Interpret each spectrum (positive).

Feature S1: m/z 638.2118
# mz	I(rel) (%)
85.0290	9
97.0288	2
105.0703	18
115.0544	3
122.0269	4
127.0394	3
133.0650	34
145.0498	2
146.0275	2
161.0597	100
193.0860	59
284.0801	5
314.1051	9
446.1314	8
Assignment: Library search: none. Tentative formulas, best first: C26H40NO15S+ (score 0.10, explains 97%). Fragments with one fitting formula: 105.0703 C8H9+, 85.0290 C4H5O2+. Collision energy 27.5.

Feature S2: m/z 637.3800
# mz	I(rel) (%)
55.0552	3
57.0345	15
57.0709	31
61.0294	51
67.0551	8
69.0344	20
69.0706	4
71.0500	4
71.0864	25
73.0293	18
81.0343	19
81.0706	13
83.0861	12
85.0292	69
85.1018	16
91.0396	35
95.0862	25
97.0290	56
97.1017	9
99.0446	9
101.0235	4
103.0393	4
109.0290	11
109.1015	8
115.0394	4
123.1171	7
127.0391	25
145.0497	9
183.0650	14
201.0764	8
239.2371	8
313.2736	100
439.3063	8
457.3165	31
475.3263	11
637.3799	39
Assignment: Ion formula probably C31H57O13+. Collision energy 27.5.
Peaks: m/z 57.0345 C3H5O+; m/z 57.0709 C4H9+; m/z 61.0294 C2H5O2+; m/z 67.0551 C5H7+; m/z 69.0344 C4H5O+; m/z 71.0864 C5H11+; m/z 73.0293 C3H5O2+; m/z 81.0343 C5H5O+; m/z 81.0706 C6H9+; m/z 83.0861 C6H11+; m/z 85.0292 C4H5O2+; m/z 85.1018 C6H13+; m/z 91.0396 C3H7O3+; m/z 95.0862 C7H11+; m/z 97.0290 C5H5O2+; m/z 97.1017 C7H13+; m/z 99.0446 C5H7O2+; m/z 109.0290 C6H5O2+; m/z 109.1015 C8H13+; m/z 123.1171 C9H15+; m/z 127.0391 C6H7O3+; m/z 145.0497 C6H9O4+; m/z 183.0650 C9H11O4+; m/z 201.0764 C9H13O5+; m/z 239.2371 C16H31O+; m/z 313.2736 C19H37O3+; m/z 439.3063 C25H43O6+; m/z 457.3165 C25H45O7+; m/z 475.3263 C25H47O8+; m/z 637.3799 C31H57O13+ precursor

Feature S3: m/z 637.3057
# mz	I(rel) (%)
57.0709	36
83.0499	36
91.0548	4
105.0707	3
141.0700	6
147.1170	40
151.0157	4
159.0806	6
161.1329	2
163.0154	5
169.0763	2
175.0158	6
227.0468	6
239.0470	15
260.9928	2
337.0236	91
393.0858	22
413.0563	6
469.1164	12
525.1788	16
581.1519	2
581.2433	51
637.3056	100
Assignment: Ion formula probably C33H51O8P2+. Collision energy 27.5.
Peaks: m/z 57.0709 C4H9+; m/z 83.0499 C5H7O+; m/z 91.0548 C7H7+; m/z 141.0700 C11H9+; m/z 147.1170 C11H15+; m/z 151.0157 C4H8O4P+; m/z 159.0806 C11H11O+; m/z 163.0154 C5H8O4P+; m/z 175.0158 C6H8O4P+; m/z 227.0468 C10H12O4P+; m/z 239.0470 C11H12O4P+; m/z 337.0236 C11H15O8P2+; m/z 393.0858 C15H23O8P2+; m/z 413.0563 C17H19O8P2+; m/z 581.2433 C29H43O8P2+ (C4H8 lost); m/z 637.3056 C33H51O8P2+ precursor
Structure candidates for C33H50O8P2 [M+H]+, most likely first: 49% CC(C)(C)c1ccc(OP2(=O)OCC3(CO2)COP(=O)(Oc2ccc(C(C)(C)C)cc2C(C)(C)C)OC3)c(C(C)(C)C)c1; 51% something else

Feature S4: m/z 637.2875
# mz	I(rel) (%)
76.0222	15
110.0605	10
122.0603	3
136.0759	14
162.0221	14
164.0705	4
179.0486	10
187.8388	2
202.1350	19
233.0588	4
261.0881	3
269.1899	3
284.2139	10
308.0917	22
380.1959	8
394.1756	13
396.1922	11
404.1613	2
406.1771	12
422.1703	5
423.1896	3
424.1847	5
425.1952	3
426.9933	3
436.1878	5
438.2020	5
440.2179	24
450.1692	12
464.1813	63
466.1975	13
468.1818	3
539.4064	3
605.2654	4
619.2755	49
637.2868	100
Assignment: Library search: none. Tentative formulas, best first: C33H41N4O9+ (score 0.29, explains 95%). Fragments with one fitting formula: 136.0759 C8H10NO+, 110.0605 C6H8NO+. Commonly read as 136.0759 (tyrosine immonium), though other structures fit. Collision energy 27.5.

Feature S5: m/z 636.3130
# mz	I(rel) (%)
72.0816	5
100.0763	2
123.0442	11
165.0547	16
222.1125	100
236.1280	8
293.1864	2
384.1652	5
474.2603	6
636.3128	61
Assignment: [M+H]+ of C31H45N3O11; a weak lead is O=C(CCc1ccc(O)c(O)c1)NCCCCNCCCNC(=O)CCc1ccc(O)c(OC2OC(CO)C(O)C(O)C2O)c1 or something close to it. Class: Phenols. Collision energy 27.5.
Peaks: m/z 72.0816 C4H10N+; m/z 123.0442 C7H7O2+; m/z 165.0547 C9H9O3+; m/z 222.1125 C12H16NO3+; m/z 236.1280 C13H18NO3+; m/z 384.1652 C18H26NO8+; m/z 474.2603 C25H36N3O6+; m/z 636.3128 C31H46N3O11+ precursor
Structure candidates for C31H45N3O11 [M+H]+, most likely first: 10% O=C(CCc1ccc(O)c(O)c1)NCCCCNCCCNC(=O)CCc1ccc(O)c(OC2OC(CO)C(O)C(O)C2O)c1; 90% something else

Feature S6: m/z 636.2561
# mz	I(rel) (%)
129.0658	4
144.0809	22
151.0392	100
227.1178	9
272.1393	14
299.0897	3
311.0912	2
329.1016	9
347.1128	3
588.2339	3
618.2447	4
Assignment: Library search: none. Tentative formulas, best first: C33H38N3O10+ (score 0.40, explains 97%). Fragments with one fitting formula: 144.0809 C10H10N+. Collision energy 27.5.

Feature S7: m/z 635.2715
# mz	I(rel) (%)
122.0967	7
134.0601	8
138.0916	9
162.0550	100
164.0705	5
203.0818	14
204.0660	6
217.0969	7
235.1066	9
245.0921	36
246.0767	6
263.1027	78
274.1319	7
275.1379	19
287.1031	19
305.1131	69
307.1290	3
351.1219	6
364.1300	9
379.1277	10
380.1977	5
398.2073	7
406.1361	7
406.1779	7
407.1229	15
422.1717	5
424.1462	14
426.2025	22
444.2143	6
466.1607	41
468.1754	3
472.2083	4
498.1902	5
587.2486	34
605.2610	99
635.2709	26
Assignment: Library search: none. No formula scored well. Precursor loses CH2O to 605.2610. Fragments with one fitting formula: 138.0916 C8H12NO+, 122.0967 C8H12N+. Collision energy 27.5.

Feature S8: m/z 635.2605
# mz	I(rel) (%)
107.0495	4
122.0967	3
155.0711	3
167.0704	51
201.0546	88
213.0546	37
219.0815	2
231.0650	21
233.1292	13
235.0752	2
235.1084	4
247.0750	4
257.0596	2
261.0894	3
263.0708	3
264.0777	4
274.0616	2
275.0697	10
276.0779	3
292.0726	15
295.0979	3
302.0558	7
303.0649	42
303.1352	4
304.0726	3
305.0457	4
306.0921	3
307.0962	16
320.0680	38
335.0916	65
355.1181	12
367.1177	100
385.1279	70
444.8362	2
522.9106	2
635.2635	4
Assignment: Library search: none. Tentative formulas, best first: C34H39N2O10+ (score 0.27, explains 94%). Collision energy 27.5.

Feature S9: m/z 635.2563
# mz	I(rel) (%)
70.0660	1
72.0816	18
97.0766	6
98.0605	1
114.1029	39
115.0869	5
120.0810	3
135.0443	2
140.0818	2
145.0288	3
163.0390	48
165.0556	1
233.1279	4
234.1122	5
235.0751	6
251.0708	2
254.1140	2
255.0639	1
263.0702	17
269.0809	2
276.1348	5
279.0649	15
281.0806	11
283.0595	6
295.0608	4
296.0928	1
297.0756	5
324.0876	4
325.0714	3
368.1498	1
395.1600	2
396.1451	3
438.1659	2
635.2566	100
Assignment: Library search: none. No formula scored well. Fragments with one fitting formula: 120.0810 C8H10N+, 115.0869 C5H11N2O+, 114.1029 C5H12N3+, 97.0766 C5H9N2+. Collision energy 27.5.

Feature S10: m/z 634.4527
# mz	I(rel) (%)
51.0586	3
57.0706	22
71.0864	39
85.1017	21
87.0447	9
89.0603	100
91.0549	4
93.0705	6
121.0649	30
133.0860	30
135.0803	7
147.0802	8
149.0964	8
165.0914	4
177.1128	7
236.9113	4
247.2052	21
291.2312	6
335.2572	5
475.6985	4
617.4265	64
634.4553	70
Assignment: [M+NH4]+ of C33H60O10; a weak lead is Nonoxynol-9, CCCCCCCCCc1ccc(OCCOCCOCCOCCOCCOCCOCCOCCOCCO)cc1 or something close to it. The call may need more than this one scan. Collision energy 27.5.
Peaks: m/z 57.0706 C4H9+; m/z 71.0864 C5H11+; m/z 85.1017 C6H13+; m/z 87.0447 C4H7O2+; m/z 89.0603 C4H9O2+; m/z 93.0705 C7H9+; m/z 121.0649 C8H9O+; m/z 133.0860 C6H13O3+; m/z 135.0803 C9H11O+; m/z 147.0802 C10H11O+; m/z 149.0964 C10H13O+; m/z 177.1128 C8H17O4+; m/z 247.2052 C17H27O+; m/z 617.4265 C33H61O10+ (NH3 lost); m/z 634.4553 C33H64NO10+ precursor
Structure candidates for C33H60O10 [M+NH4]+, most likely first: 37% Nonoxynol-9, CCCCCCCCCc1ccc(OCCOCCOCCOCCOCCOCCOCCOCCOCCO)cc1; 5% CCC(C)CCC(CC)c1ccc(OCCOCCOCCOCCOCCOCCOCCOCCOCCO)cc1; 58% something else

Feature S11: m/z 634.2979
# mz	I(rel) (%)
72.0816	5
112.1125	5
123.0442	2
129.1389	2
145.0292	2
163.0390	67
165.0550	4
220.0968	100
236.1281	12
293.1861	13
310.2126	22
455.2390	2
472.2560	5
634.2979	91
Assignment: [M+H]+ of C31H43N3O11; a weak lead is O=C(C=Cc1ccc(O)c(OC2OC(CO)C(O)C(O)C2O)c1)NCCCNCCCCNC(=O)CCc1ccc(O)c(O)c1 or something close to it. Class: Organooxygen compounds. Collision energy 27.5.
Peaks: m/z 72.0816 C4H10N+; m/z 112.1125 C7H14N+; m/z 163.0390 C9H7O3+; m/z 220.0968 C12H14NO3+; m/z 236.1281 C13H18NO3+; m/z 293.1861 C16H25N2O3+; m/z 310.2126 C16H28N3O3+; m/z 472.2560 C23H38NO9+; m/z 634.2979 C31H44N3O11+ precursor
Structure candidates for C31H43N3O11 [M+H]+, most likely first: 8% O=C(C=Cc1ccc(OC2OC(CO)C(O)C(O)C2O)c(O)c1)NCCCNCCCCNC(=O)CCc1ccc(O)c(O)c1; 7% O=C(C=Cc1ccc(O)c(OC2OC(CO)C(O)C(O)C2O)c1)NCCCNCCCCNC(=O)CCc1ccc(O)c(O)c1; 6% O=C(C=Cc1ccc(O)c(O)c1)NCCCNCCCCNC(=O)CCc1ccc(OC2OC(CO)C(O)C(O)C2O)c(O)c1; 79% something else

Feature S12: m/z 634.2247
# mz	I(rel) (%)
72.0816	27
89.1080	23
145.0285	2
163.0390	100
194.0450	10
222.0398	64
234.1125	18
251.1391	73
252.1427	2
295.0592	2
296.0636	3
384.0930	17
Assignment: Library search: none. Tentative formulas, best first: C29H36N3O13+ (score 0.32, explains 87%). Fragments with one fitting formula: 89.1080 C4H13N2+. Collision energy 27.5.

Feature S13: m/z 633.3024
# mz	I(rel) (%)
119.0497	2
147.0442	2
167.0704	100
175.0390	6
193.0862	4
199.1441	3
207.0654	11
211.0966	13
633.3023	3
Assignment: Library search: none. Tentative formulas, best first: C32H45N2O11+ (score 0.32, explains 100%). Collision energy 27.5.

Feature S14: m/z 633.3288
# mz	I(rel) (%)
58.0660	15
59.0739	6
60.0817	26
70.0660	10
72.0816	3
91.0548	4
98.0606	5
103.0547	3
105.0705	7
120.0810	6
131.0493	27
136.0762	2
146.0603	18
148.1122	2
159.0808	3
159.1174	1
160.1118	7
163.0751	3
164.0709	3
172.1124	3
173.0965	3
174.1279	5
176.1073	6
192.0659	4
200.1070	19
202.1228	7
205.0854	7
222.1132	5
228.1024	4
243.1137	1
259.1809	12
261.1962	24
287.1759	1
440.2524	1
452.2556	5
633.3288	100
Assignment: Ion formula probably C35H45N4O7+. Collision energy 27.5.
Peaks: m/z 58.0660 C3H8N+; m/z 60.0817 C3H10N+; m/z 70.0660 C4H8N+; m/z 72.0816 C4H10N+; m/z 91.0548 C7H7+; m/z 98.0606 C5H8NO+; m/z 103.0547 C8H7+; m/z 105.0705 C8H9+; m/z 120.0810 C8H10N+; m/z 131.0493 C9H7O+; m/z 136.0762 C8H10NO+; m/z 146.0603 C9H8NO+; m/z 148.1122 C10H14N+; m/z 159.0808 C11H11O+; m/z 159.1174 C12H15+; m/z 160.1118 C11H14N+; m/z 163.0751 C10H11O2+; m/z 164.0709 C9H10NO2+; m/z 172.1124 C12H14N+; m/z 173.0965 C12H13O+; m/z 174.1279 C12H16N+; m/z 176.1073 C11H14NO+; m/z 192.0659 C10H10NO3+; m/z 200.1070 C13H14NO+; m/z 202.1228 C13H16NO+; m/z 205.0854 C12H13O3+; m/z 222.1132 C12H16NO3+; m/z 228.1024 C14H14NO2+; m/z 243.1137 C14H15N2O2+; m/z 259.1809 C16H23N2O+; m/z 261.1962 C16H25N2O+; m/z 287.1759 C17H23N2O2+; m/z 452.2556 C26H34N3O4+; m/z 633.3288 C35H45N4O7+ precursor

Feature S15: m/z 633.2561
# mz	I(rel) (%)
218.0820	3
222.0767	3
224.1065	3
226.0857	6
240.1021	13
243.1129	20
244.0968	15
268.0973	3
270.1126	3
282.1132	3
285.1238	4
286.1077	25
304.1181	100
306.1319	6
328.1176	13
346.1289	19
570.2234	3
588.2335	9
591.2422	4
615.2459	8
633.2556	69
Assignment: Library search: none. Tentative formulas, best first: C33H37N4O9+ (score 0.27, explains 97%). Collision energy 27.5.

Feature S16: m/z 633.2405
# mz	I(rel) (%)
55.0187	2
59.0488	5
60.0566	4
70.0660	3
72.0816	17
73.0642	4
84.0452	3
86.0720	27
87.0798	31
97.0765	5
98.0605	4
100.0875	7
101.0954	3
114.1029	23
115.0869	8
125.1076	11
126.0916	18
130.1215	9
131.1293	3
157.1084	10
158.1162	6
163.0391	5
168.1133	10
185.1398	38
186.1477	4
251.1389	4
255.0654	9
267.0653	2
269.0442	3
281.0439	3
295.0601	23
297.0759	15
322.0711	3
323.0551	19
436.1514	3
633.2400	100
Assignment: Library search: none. No formula scored well. Fragments with one fitting formula: 168.1133 C8H14N3O+, 157.1084 C6H13N4O+, 131.1293 C5H15N4+, 126.0916 C7H12NO+, 125.1076 C7H13N2+, 115.0869 C5H11N2O+, 114.1029 C5H12N3+, 100.0875 C4H10N3+, 98.0605 C5H8NO+, 97.0765 C5H9N2+, 59.0488 C3H7O+. Collision energy 27.5.

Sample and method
Species named by the depositors: Selaginella moellendorffii
Acquired on: Q Exactive
Project: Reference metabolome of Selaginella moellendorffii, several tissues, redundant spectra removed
